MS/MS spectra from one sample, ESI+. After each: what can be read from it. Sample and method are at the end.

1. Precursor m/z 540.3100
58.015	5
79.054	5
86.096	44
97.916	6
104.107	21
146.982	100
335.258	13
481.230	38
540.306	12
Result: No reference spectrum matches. No formula scored well. Small ions: 104.107 C5H14NO+, 86.096 C5H12N+, 79.054 C6H7+. Observed at 5.7 min.

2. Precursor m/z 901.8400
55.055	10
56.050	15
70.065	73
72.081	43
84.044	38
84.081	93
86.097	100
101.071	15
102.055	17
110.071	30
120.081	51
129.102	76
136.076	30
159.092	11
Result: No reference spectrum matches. No formula scored well. Small ions: 159.092 C10H11N2+, 136.076 C8H10NO+, 129.102 C6H13N2O+, 120.081 C8H10N+, 110.071 C5H8N3+, 102.055 C4H8NO2+, 101.071 C4H9N2O+, 86.097 C5H12N+, 84.081 C5H10N+, 84.044 C4H6NO+, 72.081 C4H10N+, 70.065 C4H8N+, 56.050 C3H6N+, 55.055 C4H7+. Observed at 4.4 min.

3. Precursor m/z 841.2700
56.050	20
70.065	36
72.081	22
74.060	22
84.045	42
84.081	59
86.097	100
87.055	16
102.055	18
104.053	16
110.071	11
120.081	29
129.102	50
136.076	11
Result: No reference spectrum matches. No formula scored well. Small ions: 136.076 C8H10NO+, 129.102 C6H13N2O+, 120.081 C8H10N+, 110.071 C5H8N3+, 102.055 C4H8NO2+, 87.055 C3H7N2O+, 86.097 C5H12N+, 84.081 C5H10N+, 84.045 C4H6NO+, 74.060 C3H8NO+, 72.081 C4H10N+, 70.065 C4H8N+, 56.050 C3H6N+. Observed at 5.6 min.

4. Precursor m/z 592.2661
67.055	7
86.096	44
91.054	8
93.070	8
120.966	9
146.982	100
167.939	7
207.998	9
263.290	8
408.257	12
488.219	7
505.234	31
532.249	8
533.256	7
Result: Tentatively the lipid LPS 22:6 (C28H44NO9P, [M+Na]+). Observed at 6.0 min.
Peaks:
  m/z 207.998 C3H8NNaO6P+
  m/z 146.982 C2H5NaO4P+
  m/z 93.070 C7H9+
  m/z 91.054 C7H7+
  m/z 86.096 C5H12N+
  m/z 67.055 C5H7+

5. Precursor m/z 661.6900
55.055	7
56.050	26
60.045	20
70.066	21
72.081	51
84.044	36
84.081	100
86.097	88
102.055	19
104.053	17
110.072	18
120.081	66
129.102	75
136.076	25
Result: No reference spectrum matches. No formula scored well. Small ions: 136.076 C8H10NO+, 129.102 C6H13N2O+, 120.081 C8H10N+, 110.072 C5H8N3+, 102.055 C4H8NO2+, 86.097 C5H12N+, 84.081 C5H10N+, 84.044 C4H6NO+, 72.081 C4H10N+, 70.066 C4H8N+, 60.045 C2H6NO+, 56.050 C3H6N+, 55.055 C4H7+. Observed at 4.3 min.

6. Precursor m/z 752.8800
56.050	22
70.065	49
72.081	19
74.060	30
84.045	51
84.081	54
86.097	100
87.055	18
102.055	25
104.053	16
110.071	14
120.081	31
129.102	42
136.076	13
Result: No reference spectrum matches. No formula scored well. Small ions: 136.076 C8H10NO+, 129.102 C6H13N2O+, 120.081 C8H10N+, 110.071 C5H8N3+, 102.055 C4H8NO2+, 87.055 C3H7N2O+, 86.097 C5H12N+, 84.081 C5H10N+, 84.045 C4H6NO+, 74.060 C3H8NO+, 72.081 C4H10N+, 70.065 C4H8N+, 56.050 C3H6N+. Observed at 5.5 min.

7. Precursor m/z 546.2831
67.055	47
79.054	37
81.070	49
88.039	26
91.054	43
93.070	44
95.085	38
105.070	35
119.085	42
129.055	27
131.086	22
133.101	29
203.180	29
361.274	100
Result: Tentatively the lipid LPS 20:4 (C26H44NO9P, [M+H]+). Observed at 5.9 min.
Peaks:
  m/z 361.274 C23H37O3+ loss of C3H8NO6P
  m/z 203.180 C15H23+
  m/z 133.101 C10H13+
  m/z 131.086 C10H11+
  m/z 129.055 C6H9O3+
  m/z 119.085 C9H11+
  m/z 105.070 C8H9+
  m/z 95.085 C7H11+
  m/z 93.070 C7H9+
  m/z 91.054 C7H7+
  m/z 88.039 C3H6NO2+
  m/z 81.070 C6H9+
  m/z 79.054 C6H7+
  m/z 67.055 C5H7+

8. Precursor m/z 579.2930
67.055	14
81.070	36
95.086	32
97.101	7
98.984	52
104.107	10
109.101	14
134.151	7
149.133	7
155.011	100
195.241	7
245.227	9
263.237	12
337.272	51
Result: Tentative composition C27H48O11P+. Likely class: Glycerophospholipids. Observed at 5.9 min.
Peaks:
  m/z 263.237 C18H31O+
  m/z 245.227 C18H29+
  m/z 155.011 C3H8O5P+
  m/z 149.133 C11H17+
  m/z 109.101 C8H13+
  m/z 98.984 H4O4P+
  m/z 97.101 C7H13+
  m/z 95.086 C7H11+
  m/z 81.070 C6H9+
  m/z 67.055 C5H7+

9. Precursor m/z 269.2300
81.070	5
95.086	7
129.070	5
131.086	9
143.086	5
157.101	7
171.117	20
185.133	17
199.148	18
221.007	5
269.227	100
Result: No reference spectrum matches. No formula scored well. Small ions: 95.086 C7H11+, 81.070 C6H9+. Observed at 5.9 min.

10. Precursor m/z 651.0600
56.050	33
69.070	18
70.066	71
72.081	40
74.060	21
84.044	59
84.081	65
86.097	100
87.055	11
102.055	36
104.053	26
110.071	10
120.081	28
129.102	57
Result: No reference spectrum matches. No formula scored well. Small ions: 129.102 C6H13N2O+, 120.081 C8H10N+, 110.071 C5H8N3+, 102.055 C4H8NO2+, 87.055 C3H7N2O+, 86.097 C5H12N+, 84.081 C5H10N+, 84.044 C4H6NO+, 74.060 C3H8NO+, 72.081 C4H10N+, 70.066 C4H8N+, 69.070 C5H9+, 56.050 C3H6N+. Observed at 4.3 min.

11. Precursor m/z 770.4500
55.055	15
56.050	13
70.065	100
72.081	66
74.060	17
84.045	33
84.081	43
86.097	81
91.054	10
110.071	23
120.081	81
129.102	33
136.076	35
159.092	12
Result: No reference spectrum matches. No formula scored well. Small ions: 159.092 C10H11N2+, 136.076 C8H10NO+, 129.102 C6H13N2O+, 120.081 C8H10N+, 110.071 C5H8N3+, 91.054 C7H7+, 86.097 C5H12N+, 84.081 C5H10N+, 84.045 C4H6NO+, 74.060 C3H8NO+, 72.081 C4H10N+, 70.065 C4H8N+, 56.050 C3H6N+, 55.055 C4H7+. Observed at 5.0 min.

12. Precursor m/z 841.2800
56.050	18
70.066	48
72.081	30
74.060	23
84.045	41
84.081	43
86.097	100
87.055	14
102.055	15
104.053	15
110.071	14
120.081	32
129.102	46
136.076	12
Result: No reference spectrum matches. No formula scored well. Small ions: 136.076 C8H10NO+, 129.102 C6H13N2O+, 120.081 C8H10N+, 110.071 C5H8N3+, 102.055 C4H8NO2+, 87.055 C3H7N2O+, 86.097 C5H12N+, 84.081 C5H10N+, 84.045 C4H6NO+, 74.060 C3H8NO+, 72.081 C4H10N+, 70.066 C4H8N+, 56.050 C3H6N+. Observed at 4.9 min.

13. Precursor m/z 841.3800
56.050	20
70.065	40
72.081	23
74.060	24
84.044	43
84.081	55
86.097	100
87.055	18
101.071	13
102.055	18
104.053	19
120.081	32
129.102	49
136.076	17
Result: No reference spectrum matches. No formula scored well. Small ions: 136.076 C8H10NO+, 129.102 C6H13N2O+, 120.081 C8H10N+, 102.055 C4H8NO2+, 101.071 C4H9N2O+, 87.055 C3H7N2O+, 86.097 C5H12N+, 84.081 C5H10N+, 84.044 C4H6NO+, 74.060 C3H8NO+, 72.081 C4H10N+, 70.065 C4H8N+, 56.050 C3H6N+. Observed at 5.5 min.

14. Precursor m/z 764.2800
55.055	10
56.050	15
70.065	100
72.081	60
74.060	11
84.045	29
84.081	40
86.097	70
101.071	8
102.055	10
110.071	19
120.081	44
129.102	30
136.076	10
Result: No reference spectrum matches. No formula scored well. Small ions: 136.076 C8H10NO+, 129.102 C6H13N2O+, 120.081 C8H10N+, 110.071 C5H8N3+, 102.055 C4H8NO2+, 101.071 C4H9N2O+, 86.097 C5H12N+, 84.081 C5H10N+, 84.045 C4H6NO+, 74.060 C3H8NO+, 72.081 C4H10N+, 70.065 C4H8N+, 56.050 C3H6N+, 55.055 C4H7+. Observed at 4.9 min.

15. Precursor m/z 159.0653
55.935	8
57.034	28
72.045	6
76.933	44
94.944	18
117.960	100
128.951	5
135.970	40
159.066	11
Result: Ion C7H11O4+, likely [M+H]+ of C7H10O4; structure open. Some main peaks are unassigned, so the spectrum may be mixed. Observed at 5.9 min.

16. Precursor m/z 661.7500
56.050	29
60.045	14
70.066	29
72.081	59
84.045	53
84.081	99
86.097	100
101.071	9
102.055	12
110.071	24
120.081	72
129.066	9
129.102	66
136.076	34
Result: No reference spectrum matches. No formula scored well. Small ions: 136.076 C8H10NO+, 129.102 C6H13N2O+, 129.066 C5H9N2O2+, 120.081 C8H10N+, 110.071 C5H8N3+, 102.055 C4H8NO2+, 101.071 C4H9N2O+, 86.097 C5H12N+, 84.081 C5H10N+, 84.045 C4H6NO+, 72.081 C4H10N+, 70.066 C4H8N+, 60.045 C2H6NO+, 56.050 C3H6N+. Observed at 4.4 min.

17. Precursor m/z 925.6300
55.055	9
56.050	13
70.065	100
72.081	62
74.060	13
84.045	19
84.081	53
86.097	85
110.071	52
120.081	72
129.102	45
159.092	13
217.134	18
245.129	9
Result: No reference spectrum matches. No formula scored well. Small ions: 159.092 C10H11N2+, 129.102 C6H13N2O+, 120.081 C8H10N+, 110.071 C5H8N3+, 86.097 C5H12N+, 84.081 C5H10N+, 84.045 C4H6NO+, 74.060 C3H8NO+, 72.081 C4H10N+, 70.065 C4H8N+, 56.050 C3H6N+, 55.055 C4H7+. Observed at 4.5 min.

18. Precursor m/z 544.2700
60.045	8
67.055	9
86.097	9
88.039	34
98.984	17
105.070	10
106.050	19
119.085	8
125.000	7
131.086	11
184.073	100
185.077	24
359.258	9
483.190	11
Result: Likely the lipid LPS 20:5 (C26H42NO9P, [M+H]+). Observed at 5.7 min.
Peaks:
  m/z 359.258 C23H35O3+ loss of C3H8NO6P
  m/z 184.073 C5H15NO4P+
  m/z 131.086 C10H11+
  m/z 125.000 C2H6O4P+
  m/z 119.085 C9H11+
  m/z 106.050 C3H8NO3+
  m/z 105.070 C8H9+
  m/z 98.984 H4O4P+
  m/z 88.039 C3H6NO2+
  m/z 86.097 C5H12N+
  m/z 67.055 C5H7+
  m/z 60.045 C2H6NO+

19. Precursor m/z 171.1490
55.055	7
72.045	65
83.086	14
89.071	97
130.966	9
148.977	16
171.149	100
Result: [M+H]+ of C9H18N2O; best candidate, uncertain: 3-Cyclohexyl-1,1-dimethylurea, CN(C)C(=O)NC1CCCCC1. Observed at 5.7 min.
Possible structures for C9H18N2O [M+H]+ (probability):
  3-Cyclohexyl-1,1-dimethylurea, CN(C)C(=O)NC1CCCCC1, p=0.58
  none of these, p=0.42
Peaks:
  m/z 171.149 precursor
  m/z 89.071 C3H9N2O+ loss of C6H10
  m/z 83.086 C6H11+ loss of C3H8N2O
  m/z 72.045 C3H6NO+ loss of C6H13N
  m/z 55.055 C4H7+ loss of C5H12N2O

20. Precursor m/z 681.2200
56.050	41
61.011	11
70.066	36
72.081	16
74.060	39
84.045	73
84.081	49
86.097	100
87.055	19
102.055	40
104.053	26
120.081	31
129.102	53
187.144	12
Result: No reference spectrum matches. No formula scored well. Small ions: 129.102 C6H13N2O+, 120.081 C8H10N+, 102.055 C4H8NO2+, 87.055 C3H7N2O+, 86.097 C5H12N+, 84.081 C5H10N+, 84.045 C4H6NO+, 74.060 C3H8NO+, 72.081 C4H10N+, 70.066 C4H8N+, 56.050 C3H6N+. Observed at 4.3 min.

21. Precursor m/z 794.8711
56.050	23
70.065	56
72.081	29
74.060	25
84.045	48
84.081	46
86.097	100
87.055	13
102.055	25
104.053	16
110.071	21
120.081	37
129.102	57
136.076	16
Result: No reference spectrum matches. No formula scored well. Small ions: 136.076 C8H10NO+, 129.102 C6H13N2O+, 120.081 C8H10N+, 110.071 C5H8N3+, 102.055 C4H8NO2+, 87.055 C3H7N2O+, 86.097 C5H12N+, 84.081 C5H10N+, 84.045 C4H6NO+, 74.060 C3H8NO+, 72.081 C4H10N+, 70.065 C4H8N+, 56.050 C3H6N+. Observed at 5.6 min.

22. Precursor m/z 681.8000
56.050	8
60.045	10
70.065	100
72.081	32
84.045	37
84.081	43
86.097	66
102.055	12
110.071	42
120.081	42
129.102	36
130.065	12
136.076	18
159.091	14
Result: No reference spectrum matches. No formula scored well. Small ions: 159.091 C10H11N2+, 136.076 C8H10NO+, 130.065 C9H8N+, 129.102 C6H13N2O+, 120.081 C8H10N+, 110.071 C5H8N3+, 102.055 C4H8NO2+, 86.097 C5H12N+, 84.081 C5H10N+, 84.045 C4H6NO+, 72.081 C4H10N+, 70.065 C4H8N+, 60.045 C2H6NO+, 56.050 C3H6N+. Observed at 4.5 min.

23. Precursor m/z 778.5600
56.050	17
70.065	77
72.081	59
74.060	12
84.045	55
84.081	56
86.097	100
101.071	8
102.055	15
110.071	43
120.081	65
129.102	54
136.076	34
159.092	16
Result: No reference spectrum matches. No formula scored well. Small ions: 159.092 C10H11N2+, 136.076 C8H10NO+, 129.102 C6H13N2O+, 120.081 C8H10N+, 110.071 C5H8N3+, 102.055 C4H8NO2+, 101.071 C4H9N2O+, 86.097 C5H12N+, 84.081 C5H10N+, 84.045 C4H6NO+, 74.060 C3H8NO+, 72.081 C4H10N+, 70.065 C4H8N+, 56.050 C3H6N+. Observed at 4.4 min.

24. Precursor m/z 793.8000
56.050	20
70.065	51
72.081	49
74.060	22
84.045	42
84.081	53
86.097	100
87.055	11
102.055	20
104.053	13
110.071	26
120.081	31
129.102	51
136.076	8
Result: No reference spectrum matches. No formula scored well. Small ions: 136.076 C8H10NO+, 129.102 C6H13N2O+, 120.081 C8H10N+, 110.071 C5H8N3+, 102.055 C4H8NO2+, 87.055 C3H7N2O+, 86.097 C5H12N+, 84.081 C5H10N+, 84.045 C4H6NO+, 74.060 C3H8NO+, 72.081 C4H10N+, 70.065 C4H8N+, 56.050 C3H6N+. Observed at 4.4 min.

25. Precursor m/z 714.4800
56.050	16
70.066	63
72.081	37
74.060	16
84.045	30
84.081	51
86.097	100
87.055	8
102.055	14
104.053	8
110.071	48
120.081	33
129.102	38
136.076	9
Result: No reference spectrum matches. No formula scored well. Small ions: 136.076 C8H10NO+, 129.102 C6H13N2O+, 120.081 C8H10N+, 110.071 C5H8N3+, 102.055 C4H8NO2+, 87.055 C3H7N2O+, 86.097 C5H12N+, 84.081 C5H10N+, 84.045 C4H6NO+, 74.060 C3H8NO+, 72.081 C4H10N+, 70.066 C4H8N+, 56.050 C3H6N+. Observed at 4.4 min.

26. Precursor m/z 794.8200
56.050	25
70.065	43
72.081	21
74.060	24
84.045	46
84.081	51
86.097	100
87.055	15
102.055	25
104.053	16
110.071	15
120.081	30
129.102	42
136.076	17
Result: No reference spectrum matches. No formula scored well. Small ions: 136.076 C8H10NO+, 129.102 C6H13N2O+, 120.081 C8H10N+, 110.071 C5H8N3+, 102.055 C4H8NO2+, 87.055 C3H7N2O+, 86.097 C5H12N+, 84.081 C5H10N+, 84.045 C4H6NO+, 74.060 C3H8NO+, 72.081 C4H10N+, 70.065 C4H8N+, 56.050 C3H6N+. Observed at 5.7 min.

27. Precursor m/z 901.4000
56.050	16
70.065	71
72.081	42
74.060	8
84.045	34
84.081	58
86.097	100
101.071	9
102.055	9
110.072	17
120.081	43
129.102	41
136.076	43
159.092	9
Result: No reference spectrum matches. No formula scored well. Small ions: 159.092 C10H11N2+, 136.076 C8H10NO+, 129.102 C6H13N2O+, 120.081 C8H10N+, 110.072 C5H8N3+, 102.055 C4H8NO2+, 101.071 C4H9N2O+, 86.097 C5H12N+, 84.081 C5H10N+, 84.045 C4H6NO+, 74.060 C3H8NO+, 72.081 C4H10N+, 70.065 C4H8N+, 56.050 C3H6N+. Observed at 5.8 min.

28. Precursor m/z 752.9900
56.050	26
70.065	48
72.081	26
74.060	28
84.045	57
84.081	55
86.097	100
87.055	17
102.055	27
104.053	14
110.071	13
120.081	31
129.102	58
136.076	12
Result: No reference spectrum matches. No formula scored well. Small ions: 136.076 C8H10NO+, 129.102 C6H13N2O+, 120.081 C8H10N+, 110.071 C5H8N3+, 102.055 C4H8NO2+, 87.055 C3H7N2O+, 86.097 C5H12N+, 84.081 C5H10N+, 84.045 C4H6NO+, 74.060 C3H8NO+, 72.081 C4H10N+, 70.065 C4H8N+, 56.050 C3H6N+. Observed at 5.3 min.

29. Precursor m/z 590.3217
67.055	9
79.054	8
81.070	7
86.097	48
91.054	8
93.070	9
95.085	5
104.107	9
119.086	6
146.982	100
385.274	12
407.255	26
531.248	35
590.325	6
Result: Tentatively the lipid LPC 22:6 (C30H50NO7P, [M+Na]+). Observed at 6.0 min.
Peaks:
  m/z 590.325 precursor
  m/z 531.248 C27H41NaO7P+ loss of C3H9N
  m/z 385.274 C25H37O3+
  m/z 146.982 C2H5NaO4P+
  m/z 119.086 C9H11+
  m/z 104.107 C5H14NO+
  m/z 95.085 C7H11+
  m/z 93.070 C7H9+
  m/z 91.054 C7H7+
  m/z 86.097 C5H12N+
  m/z 81.070 C6H9+
  m/z 79.054 C6H7+
  m/z 67.055 C5H7+

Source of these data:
Source: Mus musculus
Instrument: Q Exactive
Method: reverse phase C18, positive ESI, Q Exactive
Extract: methanol-water (1:1)
Project: ABX 3D Mouse Plates 1-16
